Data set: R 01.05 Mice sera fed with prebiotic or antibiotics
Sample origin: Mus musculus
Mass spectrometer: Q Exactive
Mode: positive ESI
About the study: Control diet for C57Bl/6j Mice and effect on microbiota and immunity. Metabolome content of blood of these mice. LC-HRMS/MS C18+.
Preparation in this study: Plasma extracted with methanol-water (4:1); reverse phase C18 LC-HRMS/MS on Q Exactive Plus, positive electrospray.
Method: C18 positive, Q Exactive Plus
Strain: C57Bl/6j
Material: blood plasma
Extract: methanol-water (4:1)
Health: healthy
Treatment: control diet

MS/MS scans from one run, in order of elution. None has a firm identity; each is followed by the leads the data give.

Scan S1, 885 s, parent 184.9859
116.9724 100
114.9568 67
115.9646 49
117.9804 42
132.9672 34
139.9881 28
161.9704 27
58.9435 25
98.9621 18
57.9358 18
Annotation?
Likely inorganic or metal-containing ion. (p = 0.80)

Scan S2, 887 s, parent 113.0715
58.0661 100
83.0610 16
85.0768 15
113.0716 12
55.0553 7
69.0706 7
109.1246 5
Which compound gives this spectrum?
Best ion formula, uncertain: C5H9N2O+. A better scan would help confirm this. (p = 0.84).
Fragment ions: 55.0553 = C4H7+ loss of CH2N2O; 58.0661 = C3H8N+ loss of C2HNO; 83.0610 = C4H7N2+ loss of CH2O; 85.0768 = C4H9N2+ loss of CO; 113.0716 = C5H9N2O+ (precursor)

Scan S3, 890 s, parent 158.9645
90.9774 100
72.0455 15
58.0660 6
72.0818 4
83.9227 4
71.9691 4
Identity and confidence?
Not annotated.

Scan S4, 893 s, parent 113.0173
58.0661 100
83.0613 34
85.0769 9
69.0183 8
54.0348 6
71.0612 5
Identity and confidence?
Fragments with one fitting formula: 54.0348 C3H4N+.

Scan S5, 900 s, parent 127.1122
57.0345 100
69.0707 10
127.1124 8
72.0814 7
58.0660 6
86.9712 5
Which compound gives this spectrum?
Ion C8H15O+, likely [M+H]+ of C8H14O; structure open. A better scan would help confirm this. (p = 0.79).
Fragment ions: 57.0345 = C3H5O+ loss of C5H10; 69.0707 = C5H9+ loss of C3H6O; 127.1124 = C8H15O+ (precursor)

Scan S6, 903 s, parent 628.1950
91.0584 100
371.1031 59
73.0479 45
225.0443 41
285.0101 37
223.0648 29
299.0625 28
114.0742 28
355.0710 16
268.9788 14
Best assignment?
Likely siloxane background ion. (p = 0.95)

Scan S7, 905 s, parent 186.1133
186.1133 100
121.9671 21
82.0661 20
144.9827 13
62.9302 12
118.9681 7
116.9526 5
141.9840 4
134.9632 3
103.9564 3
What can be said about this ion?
Likely inorganic or metal-containing ion. A better scan would help confirm this. (p = 0.53)

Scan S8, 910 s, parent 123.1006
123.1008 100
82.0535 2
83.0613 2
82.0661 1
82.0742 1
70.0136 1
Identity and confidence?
Not annotated.

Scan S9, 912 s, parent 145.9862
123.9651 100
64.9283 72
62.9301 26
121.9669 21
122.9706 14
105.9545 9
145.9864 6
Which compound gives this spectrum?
Likely inorganic or metal-containing ion. (p = 0.80)

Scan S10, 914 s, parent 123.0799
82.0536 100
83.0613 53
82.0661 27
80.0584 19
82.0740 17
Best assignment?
Fragments with one fitting formula: 83.0613 C4H7N2+, 82.0661 C5H8N+.

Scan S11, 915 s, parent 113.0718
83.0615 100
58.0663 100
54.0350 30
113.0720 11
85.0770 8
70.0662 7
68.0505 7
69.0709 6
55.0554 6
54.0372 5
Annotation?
Precursor loses CH2O to 83.0615. Fragments with one fitting formula: 85.0770 C4H9N2+, 83.0615 C4H7N2+, 70.0662 C4H8N+, 69.0709 C5H9+, 68.0505 C4H6N+.

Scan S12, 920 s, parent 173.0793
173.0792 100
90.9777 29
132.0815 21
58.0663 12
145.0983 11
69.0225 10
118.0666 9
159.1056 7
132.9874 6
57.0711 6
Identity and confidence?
Best ion formula, uncertain: C6H14NaO4+. This spectrum alone may not be enough to confirm it.

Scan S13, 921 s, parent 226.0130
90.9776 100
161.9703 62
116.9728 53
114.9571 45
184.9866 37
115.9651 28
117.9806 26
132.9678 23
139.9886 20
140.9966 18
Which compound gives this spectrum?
Likely inorganic or metal-containing ion. (p = 0.80)

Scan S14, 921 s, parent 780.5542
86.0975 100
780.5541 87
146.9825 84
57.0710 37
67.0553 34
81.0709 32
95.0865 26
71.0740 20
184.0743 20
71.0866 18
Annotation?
Ion C42H80NNaO8P+, likely [M+Na]+ of C42H80NO8P; structure open. (p = 0.88).
Fragment ions: 57.0710 = C4H9+; 67.0553 = C5H7+; 71.0866 = C5H11+; 81.0709 = C6H9+; 86.0975 = C5H12N+; 95.0865 = C7H11+; 146.9825 = C2H5NaO4P+; 780.5541 = C42H80NNaO8P+ (precursor)

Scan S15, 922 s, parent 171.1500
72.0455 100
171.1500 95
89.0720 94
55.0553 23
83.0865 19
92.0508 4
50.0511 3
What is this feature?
Ion C9H19N2O+, likely [M+H]+ of C9H18N2O; structure open. (p = 0.90).
Chance of each structure for C9H18N2O [M+H]+: 3-Cyclohexyl-1,1-dimethylurea, CN(C)C(=O)NC1CCCCC1 (28%); other (72%)
Fragment ions: 55.0553 = C4H7+; 72.0455 = C3H6NO+ loss of C6H13N; 83.0865 = C6H11+ loss of C3H8N2O; 89.0720 = C3H9N2O+ loss of C6H10; 171.1500 = C9H19N2O+ (precursor)

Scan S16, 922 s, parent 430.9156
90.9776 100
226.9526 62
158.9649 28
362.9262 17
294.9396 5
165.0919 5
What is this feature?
Likely inorganic or metal-containing ion. (p = 0.80)

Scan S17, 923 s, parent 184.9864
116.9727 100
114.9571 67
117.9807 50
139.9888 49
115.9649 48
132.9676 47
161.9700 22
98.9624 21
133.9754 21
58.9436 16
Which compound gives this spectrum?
Likely inorganic or metal-containing ion. (p = 0.80)

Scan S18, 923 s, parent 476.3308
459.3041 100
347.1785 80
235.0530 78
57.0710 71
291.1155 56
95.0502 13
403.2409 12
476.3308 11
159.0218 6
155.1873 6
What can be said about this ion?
[M+NH4]+ of C28H43O3P; best candidate, uncertain: bis(2,4-ditert-butylphenyl) hydrogen phosphite, CC(C)(C)c1ccc(OP(O)Oc2ccc(C(C)(C)C)cc2C(C)(C)C)c(C(C)(C)C)c1. Likely class: Benzene and substituted derivatives. (p = 0.54).
Chance of each structure for C28H43O3P [M+NH4]+: bis(2,4-ditert-butylphenyl) hydrogen phosphite, CC(C)(C)c1ccc(OP(O)Oc2ccc(C(C)(C)C)cc2C(C)(C)C)c(C(C)(C)C)c1 (54%); other (46%)
Fragment ions: 57.0710 = C4H9+; 159.0218 = C6H8O3P+; 235.0530 = C12H12O3P+; 291.1155 = C16H20O3P+; 347.1785 = C20H28O3P+; 403.2409 = C24H36O3P+ loss of C4H11N; 459.3041 = C28H44O3P+ loss of NH3; 476.3308 = C28H47NO3P+ (precursor)

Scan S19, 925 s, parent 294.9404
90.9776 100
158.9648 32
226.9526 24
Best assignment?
Likely inorganic or metal-containing ion. (p = 0.80)

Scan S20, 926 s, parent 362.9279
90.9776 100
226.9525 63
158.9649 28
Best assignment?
Likely inorganic or metal-containing ion. (p = 0.80)

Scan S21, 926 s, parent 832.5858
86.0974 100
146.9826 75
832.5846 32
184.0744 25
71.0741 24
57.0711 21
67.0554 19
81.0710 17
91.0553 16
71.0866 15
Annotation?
A weak lead: PC 38:4, C46H84NO8P, [M+Na]+. (p = 0.69).
Fragment ions: 67.0554 = C5H7+; 71.0866 = C5H11+; 81.0710 = C6H9+; 86.0974 = C5H12N+; 91.0553 = C7H7+; 146.9826 = C2H5NaO4P+; 832.5846 = C46H84NNaO8P+ (precursor)

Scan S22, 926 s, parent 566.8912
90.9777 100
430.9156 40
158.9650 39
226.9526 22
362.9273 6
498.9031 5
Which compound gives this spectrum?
Likely inorganic or metal-containing ion. (p = 0.80)

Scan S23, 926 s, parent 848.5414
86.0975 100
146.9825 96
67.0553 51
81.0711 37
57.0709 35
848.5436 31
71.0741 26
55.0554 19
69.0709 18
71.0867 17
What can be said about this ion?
Fragments with one fitting formula: 86.0975 C5H12N+, 69.0709 C5H9+, 67.0553 C5H7+, 57.0709 C4H9+. Commonly read as 86.0975 (leucine or isoleucine immonium), though other structures fit.

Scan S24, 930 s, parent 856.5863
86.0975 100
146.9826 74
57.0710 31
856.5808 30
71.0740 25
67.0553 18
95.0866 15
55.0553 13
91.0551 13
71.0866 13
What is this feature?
Likely the lipid PC 40:6 (C48H84NO8P, [M+Na]+). (p = 0.89).
Fragment ions: 55.0553 = C4H7+; 57.0710 = C4H9+; 67.0553 = C5H7+; 71.0866 = C5H11+; 86.0975 = C5H12N+; 91.0551 = C7H7+; 95.0866 = C7H11+; 146.9826 = C2H5NaO4P+; 856.5808 = C48H84NNaO8P+ (precursor)

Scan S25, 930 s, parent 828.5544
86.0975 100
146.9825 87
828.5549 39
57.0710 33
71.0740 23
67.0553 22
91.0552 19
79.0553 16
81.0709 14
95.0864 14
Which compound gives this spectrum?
Likely the lipid PC 38:6 (C46H80NO8P, [M+Na]+). (p = 0.84).
Fragment ions: 57.0710 = C4H9+; 67.0553 = C5H7+; 79.0553 = C6H7+; 81.0709 = C6H9+; 86.0975 = C5H12N+; 91.0552 = C7H7+; 95.0864 = C7H11+; 146.9825 = C2H5NaO4P+; 828.5549 = C46H80NNaO8P+ (precursor)

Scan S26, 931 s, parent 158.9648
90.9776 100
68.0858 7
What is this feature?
Likely inorganic or metal-containing ion. A better scan would help confirm this. (p = 0.68)

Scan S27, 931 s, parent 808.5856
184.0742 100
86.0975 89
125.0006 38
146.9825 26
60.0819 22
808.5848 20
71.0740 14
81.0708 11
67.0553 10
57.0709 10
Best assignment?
Best ion formula, uncertain: C44H84NNaO8P+. Likely class: Glycerophospholipids. (p = 0.52).
Fragment ions: 57.0709 = C4H9+; 60.0819 = C3H10N+; 67.0553 = C5H7+; 81.0708 = C6H9+; 86.0975 = C5H12N+; 146.9825 = C2H5NaO4P+; 808.5848 = C44H84NNaO8P+ (precursor)

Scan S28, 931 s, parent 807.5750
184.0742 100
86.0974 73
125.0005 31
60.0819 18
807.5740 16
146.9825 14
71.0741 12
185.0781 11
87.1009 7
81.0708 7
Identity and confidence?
Likely the lipid PC 38:6 (C46H80NO8P, [M+H]+). What was isolated is the M+1 isotope of that ion. (p = 0.72)

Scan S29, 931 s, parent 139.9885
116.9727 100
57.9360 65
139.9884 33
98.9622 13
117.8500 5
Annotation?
Likely inorganic or metal-containing ion. (p = 0.80)

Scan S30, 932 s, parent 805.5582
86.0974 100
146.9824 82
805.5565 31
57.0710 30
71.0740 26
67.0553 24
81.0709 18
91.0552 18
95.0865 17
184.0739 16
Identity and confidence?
A weak lead: PC 36:4, C44H80NO8P, [M+Na]+. What was isolated is the M+1 isotope of that ion. (p = 0.63)

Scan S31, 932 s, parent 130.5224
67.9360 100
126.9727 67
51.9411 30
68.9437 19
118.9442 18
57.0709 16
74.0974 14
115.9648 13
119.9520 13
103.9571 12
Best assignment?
Likely inorganic or metal-containing ion. (p = 0.80)

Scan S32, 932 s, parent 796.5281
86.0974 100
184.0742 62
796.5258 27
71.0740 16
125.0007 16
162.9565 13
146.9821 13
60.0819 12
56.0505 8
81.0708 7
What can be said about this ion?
Fragments with one fitting formula: 86.0974 C5H12N+, 81.0708 C6H9+, 56.0505 C3H6N+.

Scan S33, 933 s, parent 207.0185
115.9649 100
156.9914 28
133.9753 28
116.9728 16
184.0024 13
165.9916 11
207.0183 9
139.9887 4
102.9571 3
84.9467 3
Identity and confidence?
Likely inorganic or metal-containing ion. (p = 0.80)

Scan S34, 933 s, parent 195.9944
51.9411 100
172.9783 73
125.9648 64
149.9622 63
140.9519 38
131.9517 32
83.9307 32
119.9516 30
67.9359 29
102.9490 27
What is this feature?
Likely inorganic or metal-containing ion. (p = 0.80)
